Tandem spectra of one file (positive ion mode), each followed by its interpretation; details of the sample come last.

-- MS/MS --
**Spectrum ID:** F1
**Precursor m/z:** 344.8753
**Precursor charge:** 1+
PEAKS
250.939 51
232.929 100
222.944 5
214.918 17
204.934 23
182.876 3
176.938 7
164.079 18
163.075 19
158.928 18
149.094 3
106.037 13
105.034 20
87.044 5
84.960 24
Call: Reads as inorganic or metal-containing ion. Confidence 0.80. Retention 7.9 min.

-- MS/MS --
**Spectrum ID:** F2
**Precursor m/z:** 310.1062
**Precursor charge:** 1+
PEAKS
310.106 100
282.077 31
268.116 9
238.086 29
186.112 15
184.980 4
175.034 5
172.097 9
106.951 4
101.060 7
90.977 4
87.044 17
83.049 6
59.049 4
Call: Candidate ion formulas, none certain: C18H16NO4+ 0.57; C10H20N3O6S+ 0.09. Under C18H16NO4+: fragments: 282.077 C16H12NO4+, 238.086 C15H12NO2+, 101.060 C5H9O2+, 87.044 C4H7O2+, 83.049 C5H7O+, 59.049 C3H7O+. Retention 6.7 min.

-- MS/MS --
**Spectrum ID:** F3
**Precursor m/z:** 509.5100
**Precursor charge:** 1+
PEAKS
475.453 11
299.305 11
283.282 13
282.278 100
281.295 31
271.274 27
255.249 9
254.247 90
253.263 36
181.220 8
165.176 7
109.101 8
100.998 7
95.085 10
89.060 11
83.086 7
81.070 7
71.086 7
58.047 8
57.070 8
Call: Fragments with one fitting formula: 109.101 C8H13+, 95.085 C7H11+, 89.060 C4H9O2+, 83.086 C6H11+, 81.070 C6H9+, 71.086 C5H11+, 57.070 C4H9+. Retention 6.0 min.

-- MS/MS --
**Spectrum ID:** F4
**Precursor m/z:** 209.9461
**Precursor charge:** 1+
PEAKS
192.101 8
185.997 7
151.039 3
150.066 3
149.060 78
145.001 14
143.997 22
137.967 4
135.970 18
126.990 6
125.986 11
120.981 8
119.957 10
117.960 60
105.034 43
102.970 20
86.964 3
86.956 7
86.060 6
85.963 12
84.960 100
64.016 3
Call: Reads as inorganic or metal-containing ion. A better scan would help confirm this. Confidence 0.78. Retention 7.8 min.

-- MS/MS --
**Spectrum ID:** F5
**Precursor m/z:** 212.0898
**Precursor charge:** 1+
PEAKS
212.090 30 <C8H15NNaO4+ precursor>
195.130 5
183.906 5
170.190 30
145.042 16
130.086 100 <C6H12NO2+ (C2H3NaO2 lost)>
129.048 8
122.081 6 <C4H12NO3+ (C4H3NaO lost)>
119.060 12
97.101 35 <C7H13+ (CH2NNaO4 lost)>
97.028 6 <C5H5O2+ (C3H10NNaO2 lost)>
95.086 5 <C7H11+ (CH4NNaO4 lost)>
91.054 11 <C7H7+ (CH8NNaO4 lost)>
88.076 9 <C4H10NO+ (C4H5NaO3 lost)>
85.028 12 <C4H5O2+ (C4H10NNaO2 lost)>
83.086 31 <C6H11+ (C2H4NNaO4 lost)>
73.028 6 <C3H5O2+ (C5H10NNaO2 lost)>
71.049 5 <C4H7O+ (C4H8NNaO3 lost)>
69.070 8 <C5H9+ (C3H6NNaO4 lost)>
62.982 6
60.045 9 <C2H6NO+ (C6H9NaO3 lost)>
57.071 7 <C4H9+ (C4H6NNaO4 lost)>
Call: Likely formula C8H15NO4 ([M+Na]+, ion C8H15NNaO4+). This ion alone may not settle the call. Confidence 0.72. Retention 7.3 min.

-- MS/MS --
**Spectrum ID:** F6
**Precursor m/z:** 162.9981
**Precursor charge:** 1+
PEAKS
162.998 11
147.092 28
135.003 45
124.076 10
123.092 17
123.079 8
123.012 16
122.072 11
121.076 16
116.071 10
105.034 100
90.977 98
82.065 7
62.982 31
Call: Neutral losses: CO to 135.003. Retention 7.2 min.

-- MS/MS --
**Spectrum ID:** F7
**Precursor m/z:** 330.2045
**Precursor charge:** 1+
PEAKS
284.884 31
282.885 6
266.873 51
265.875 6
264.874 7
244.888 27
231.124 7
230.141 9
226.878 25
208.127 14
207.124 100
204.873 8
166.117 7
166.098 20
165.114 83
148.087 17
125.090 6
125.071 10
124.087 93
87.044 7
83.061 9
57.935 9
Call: Fragments with one fitting formula: 87.044 C4H7O2+, 83.061 C4H7N2+. Retention 7.7 min.

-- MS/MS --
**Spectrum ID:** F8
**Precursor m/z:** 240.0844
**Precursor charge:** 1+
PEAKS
240.084 11 <C9H15NNaO5+ precursor>
198.222 6
195.100 3
180.063 2
173.101 8
172.097 91 <C8H14NO3+ (CHNaO2 lost)>
159.084 2
158.081 26 <C7H12NO3+ (C2H3NaO2 lost)>
155.082 8
143.118 2
111.117 3
101.060 2
97.101 4
90.977 3
88.047 3
87.044 100 <C4H7O2+ (C5H8NNaO3 lost)>
86.060 6 <C4H8NO+ (C5H7NaO4 lost)>
83.086 4 <C6H11+ (C3H4NNaO5 lost)>
73.029 4
69.070 6 <C5H9+ (C4H6NNaO5 lost)>
60.045 4
57.070 2
Call: Ion formula probably C9H15NNaO5+. This ion alone may not settle the call. Confidence 0.90. Retention 7.7 min.

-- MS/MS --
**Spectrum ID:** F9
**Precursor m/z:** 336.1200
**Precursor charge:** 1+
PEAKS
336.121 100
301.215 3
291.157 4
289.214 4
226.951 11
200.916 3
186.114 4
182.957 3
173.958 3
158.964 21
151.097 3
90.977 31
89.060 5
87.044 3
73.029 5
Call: The ion is C18H19NNaO4+. This ion alone may not settle the call. Retention 6.8 min.

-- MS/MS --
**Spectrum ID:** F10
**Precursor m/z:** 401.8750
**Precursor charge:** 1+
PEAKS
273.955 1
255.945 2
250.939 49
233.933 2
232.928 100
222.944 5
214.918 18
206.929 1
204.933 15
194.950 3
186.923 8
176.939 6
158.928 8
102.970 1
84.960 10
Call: Reads as inorganic or metal-containing ion. Confidence 0.80. Retention 7.8 min.

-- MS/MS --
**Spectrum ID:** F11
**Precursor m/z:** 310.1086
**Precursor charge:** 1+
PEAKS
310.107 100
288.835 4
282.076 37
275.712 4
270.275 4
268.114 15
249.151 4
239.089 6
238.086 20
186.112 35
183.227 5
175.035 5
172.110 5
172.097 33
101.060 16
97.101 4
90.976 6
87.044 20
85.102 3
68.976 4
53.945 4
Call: Fragments with one fitting formula: 97.101 C7H13+, 87.044 C4H7O2+, 85.102 C6H13+. Retention 7.5 min.

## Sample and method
Sample origin: Homo sapiens
Acquired on: Q Exactive
Method: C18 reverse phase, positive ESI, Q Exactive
Extract: ethanol-water (9:1)
Run type: standard
